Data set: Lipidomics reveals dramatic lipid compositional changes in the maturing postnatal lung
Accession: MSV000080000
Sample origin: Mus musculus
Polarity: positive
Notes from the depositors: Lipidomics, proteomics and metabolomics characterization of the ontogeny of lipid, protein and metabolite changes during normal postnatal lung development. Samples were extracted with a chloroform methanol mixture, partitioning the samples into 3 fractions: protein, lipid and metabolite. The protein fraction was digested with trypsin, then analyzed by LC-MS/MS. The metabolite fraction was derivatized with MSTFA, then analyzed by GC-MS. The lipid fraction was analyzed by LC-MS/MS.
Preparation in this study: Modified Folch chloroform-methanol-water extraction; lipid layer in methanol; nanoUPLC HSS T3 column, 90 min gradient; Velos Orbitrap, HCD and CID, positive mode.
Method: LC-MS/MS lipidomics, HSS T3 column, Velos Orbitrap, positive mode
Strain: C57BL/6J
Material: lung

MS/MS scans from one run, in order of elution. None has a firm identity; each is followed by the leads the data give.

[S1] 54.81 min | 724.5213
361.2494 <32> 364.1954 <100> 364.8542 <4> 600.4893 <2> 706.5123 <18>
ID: Tentative composition C41H75NO7P+. A better scan would help confirm this.

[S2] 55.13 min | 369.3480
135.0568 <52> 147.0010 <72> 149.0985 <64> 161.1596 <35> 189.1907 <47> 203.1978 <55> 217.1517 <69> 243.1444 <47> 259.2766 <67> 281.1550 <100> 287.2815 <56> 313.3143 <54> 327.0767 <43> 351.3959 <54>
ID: The ion is C27H45+. A better scan would help confirm this. Some main peaks are unassigned, so the spectrum may be mixed.

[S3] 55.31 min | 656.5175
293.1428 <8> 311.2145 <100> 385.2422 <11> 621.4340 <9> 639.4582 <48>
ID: The ion is C41H70NO5+. A better scan would help confirm this. Some main peaks are unassigned, so the spectrum may be mixed.

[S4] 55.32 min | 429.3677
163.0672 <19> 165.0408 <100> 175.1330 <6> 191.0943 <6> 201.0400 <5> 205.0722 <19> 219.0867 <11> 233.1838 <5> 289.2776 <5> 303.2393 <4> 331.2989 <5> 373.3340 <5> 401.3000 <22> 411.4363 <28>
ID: The ion is C29H49O2+. A better scan would help confirm this. Some main peaks are unassigned, so the spectrum may be mixed.

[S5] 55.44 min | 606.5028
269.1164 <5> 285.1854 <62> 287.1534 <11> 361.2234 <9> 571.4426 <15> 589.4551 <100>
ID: The ion is C37H68NO5+. A better scan would help confirm this. Some main peaks are unassigned, so the spectrum may be mixed.

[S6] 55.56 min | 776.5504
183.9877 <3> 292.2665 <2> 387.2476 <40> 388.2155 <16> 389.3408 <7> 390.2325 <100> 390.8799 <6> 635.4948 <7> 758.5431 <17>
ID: The ion is C45H79NO7P+. A better scan would help confirm this. Confidence 0.96.
Assigned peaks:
387.2476 = C17H40O7P+
635.4948 = C35H72O7P+
758.5431 = C45H77NO6P+

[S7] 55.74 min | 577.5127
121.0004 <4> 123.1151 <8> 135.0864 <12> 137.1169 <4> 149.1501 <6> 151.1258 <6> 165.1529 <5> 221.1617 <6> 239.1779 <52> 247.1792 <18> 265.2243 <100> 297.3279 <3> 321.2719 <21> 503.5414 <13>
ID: The ion is C37H69O4+. A better scan would help confirm this.

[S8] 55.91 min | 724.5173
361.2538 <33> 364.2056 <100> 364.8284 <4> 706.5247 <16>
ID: Tentative composition C41H75NO7P+. A better scan would help confirm this.

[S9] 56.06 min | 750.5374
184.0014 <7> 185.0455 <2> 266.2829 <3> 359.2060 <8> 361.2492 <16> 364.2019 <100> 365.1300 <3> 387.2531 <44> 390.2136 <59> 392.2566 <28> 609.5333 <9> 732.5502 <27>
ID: Probably PE 38:4, C43H78NO8P, as [M+H-H2O]+. Confidence 0.71.
Assigned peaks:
364.2019 = C20H31NO3P+
387.2531 = C27H33NO+•
392.2566 = C26H34NO2+
609.5333 = C38H74O3P+

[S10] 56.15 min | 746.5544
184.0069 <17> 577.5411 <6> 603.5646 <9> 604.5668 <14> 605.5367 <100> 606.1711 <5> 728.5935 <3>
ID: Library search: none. Ranked ion formulas (unconfirmed): C41H82NO6P2+ 0.62. Mass differences fit C2H8NO4P to 605.5367.

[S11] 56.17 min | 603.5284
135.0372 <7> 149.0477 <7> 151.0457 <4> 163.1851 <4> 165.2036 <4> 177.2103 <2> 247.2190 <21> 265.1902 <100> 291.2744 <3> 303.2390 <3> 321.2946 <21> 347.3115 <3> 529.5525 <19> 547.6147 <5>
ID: The ion is C39H71O4+. A better scan would help confirm this. Some main peaks are unassigned, so the spectrum may be mixed.

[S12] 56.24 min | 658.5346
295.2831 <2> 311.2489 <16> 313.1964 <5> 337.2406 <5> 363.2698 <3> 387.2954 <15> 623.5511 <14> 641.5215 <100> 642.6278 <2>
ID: Tentative composition C41H72NO5+. Some main peaks are unassigned, so the spectrum may be mixed.

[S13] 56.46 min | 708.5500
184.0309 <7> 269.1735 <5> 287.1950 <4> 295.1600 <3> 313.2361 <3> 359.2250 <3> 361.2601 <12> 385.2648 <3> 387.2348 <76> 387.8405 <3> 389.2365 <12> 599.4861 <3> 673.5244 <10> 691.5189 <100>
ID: The ion is C45H74NO5+. A better scan would help confirm this.

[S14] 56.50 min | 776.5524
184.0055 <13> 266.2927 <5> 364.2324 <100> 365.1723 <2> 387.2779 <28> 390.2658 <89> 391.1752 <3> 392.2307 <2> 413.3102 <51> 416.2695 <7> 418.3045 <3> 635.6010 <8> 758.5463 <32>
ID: Tentative composition C45H79NO7P+. A better scan would help confirm this. Confidence 0.89.
Assigned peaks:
758.5463 = C45H77NO6P+

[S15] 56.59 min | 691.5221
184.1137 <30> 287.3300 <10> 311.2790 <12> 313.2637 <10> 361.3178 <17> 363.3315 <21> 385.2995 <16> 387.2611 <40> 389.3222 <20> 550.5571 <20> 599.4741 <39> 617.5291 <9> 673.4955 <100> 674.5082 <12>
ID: Tentative composition C45H71O5+. A better scan would help confirm this. Some main peaks are unassigned, so the spectrum may be mixed.

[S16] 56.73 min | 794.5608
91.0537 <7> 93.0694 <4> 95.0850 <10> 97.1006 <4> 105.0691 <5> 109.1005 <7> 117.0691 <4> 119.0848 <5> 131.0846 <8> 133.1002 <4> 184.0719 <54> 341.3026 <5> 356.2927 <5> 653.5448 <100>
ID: The ion is C45H81NO8P+.

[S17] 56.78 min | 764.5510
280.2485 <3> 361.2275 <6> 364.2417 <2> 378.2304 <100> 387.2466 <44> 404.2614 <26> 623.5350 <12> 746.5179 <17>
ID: C44H79NO7P+; most likely C44H78NO7P as [M+H]+. No structure assigned. A better scan would help confirm this. Confidence 0.92.
Assigned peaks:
387.2466 = C17H40O7P+
623.5350 = C42H71O3+
746.5179 = C44H75O7P+•

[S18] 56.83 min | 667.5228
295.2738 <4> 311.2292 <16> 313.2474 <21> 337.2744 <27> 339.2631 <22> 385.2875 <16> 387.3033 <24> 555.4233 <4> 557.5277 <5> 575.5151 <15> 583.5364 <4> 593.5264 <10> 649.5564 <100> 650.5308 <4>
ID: Tentative composition C43H71O5+. A better scan would help confirm this. Some main peaks are unassigned, so the spectrum may be mixed.

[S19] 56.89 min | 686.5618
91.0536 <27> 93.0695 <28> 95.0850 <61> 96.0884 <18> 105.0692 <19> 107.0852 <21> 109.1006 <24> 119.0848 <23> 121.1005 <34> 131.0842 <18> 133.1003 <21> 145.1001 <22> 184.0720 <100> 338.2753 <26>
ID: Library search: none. No formula scored well. Fragments with one fitting formula: 145.1001 C11H13+, 133.1003 C10H13+, 131.0842 C10H11+, 121.1005 C9H13+, 119.0848 C9H11+, 109.1006 C8H13+, 107.0852 C8H11+, 105.0692 C8H9+, 95.0850 C7H11+, 93.0695 C7H9+, 91.0536 C7H7+.

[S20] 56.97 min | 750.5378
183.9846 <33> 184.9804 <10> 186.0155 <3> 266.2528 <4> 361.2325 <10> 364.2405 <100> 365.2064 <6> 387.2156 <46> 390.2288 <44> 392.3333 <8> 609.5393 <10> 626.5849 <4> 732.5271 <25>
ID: Tentative composition C43H77NO7P+. A better scan would help confirm this.

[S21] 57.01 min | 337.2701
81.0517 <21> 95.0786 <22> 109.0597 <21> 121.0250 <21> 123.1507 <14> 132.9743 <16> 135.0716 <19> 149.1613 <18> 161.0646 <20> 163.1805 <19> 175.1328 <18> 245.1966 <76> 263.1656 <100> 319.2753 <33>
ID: The ion is C21H37O3+. A better scan would help confirm this. Some main peaks are unassigned, so the spectrum may be mixed.

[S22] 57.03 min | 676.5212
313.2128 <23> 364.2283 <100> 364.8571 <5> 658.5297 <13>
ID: Tentative composition C37H75NO7P+. Confidence 0.69.
Assigned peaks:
313.2128 = C14H34O5P+

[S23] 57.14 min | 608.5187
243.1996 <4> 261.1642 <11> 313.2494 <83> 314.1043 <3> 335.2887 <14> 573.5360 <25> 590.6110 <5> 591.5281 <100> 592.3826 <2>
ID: Tentative composition C37H70NO5+. Some main peaks are unassigned, so the spectrum may be mixed.

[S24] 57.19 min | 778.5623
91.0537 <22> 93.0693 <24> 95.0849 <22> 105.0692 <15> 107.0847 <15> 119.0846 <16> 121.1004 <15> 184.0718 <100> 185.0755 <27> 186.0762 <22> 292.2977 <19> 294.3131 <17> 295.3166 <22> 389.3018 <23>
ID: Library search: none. No formula scored well. Fragments with one fitting formula: 121.1004 C9H13+, 119.0846 C9H11+, 107.0847 C8H11+, 105.0692 C8H9+, 95.0849 C7H11+, 93.0693 C7H9+, 91.0537 C7H7+.

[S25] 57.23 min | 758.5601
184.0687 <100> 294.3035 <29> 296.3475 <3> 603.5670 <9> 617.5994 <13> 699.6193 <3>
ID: Tentative composition C42H81NO8P+. Some main peaks are unassigned, so the spectrum may be mixed.

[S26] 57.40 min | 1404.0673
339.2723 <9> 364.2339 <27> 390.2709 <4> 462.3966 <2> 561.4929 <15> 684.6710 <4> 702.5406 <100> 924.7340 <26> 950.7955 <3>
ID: Tentative composition C78H153N2O14P2+. Another ion of the same compound would help confirm this. Some main peaks are unassigned, so the spectrum may be mixed.

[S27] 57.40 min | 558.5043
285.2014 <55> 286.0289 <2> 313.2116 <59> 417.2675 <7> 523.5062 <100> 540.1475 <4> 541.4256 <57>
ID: Tentative composition C33H68NO5+. A better scan would help confirm this. Some main peaks are unassigned, so the spectrum may be mixed.

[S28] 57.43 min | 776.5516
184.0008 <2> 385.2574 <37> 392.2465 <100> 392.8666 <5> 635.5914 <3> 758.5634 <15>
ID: The ion is C45H79NO7P+. A better scan would help confirm this. Confidence 0.98.

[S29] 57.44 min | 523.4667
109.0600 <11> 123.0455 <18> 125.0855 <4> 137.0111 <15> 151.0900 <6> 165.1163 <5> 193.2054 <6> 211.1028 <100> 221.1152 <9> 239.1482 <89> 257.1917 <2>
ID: The ion is C33H63O4+. A better scan would help confirm this.
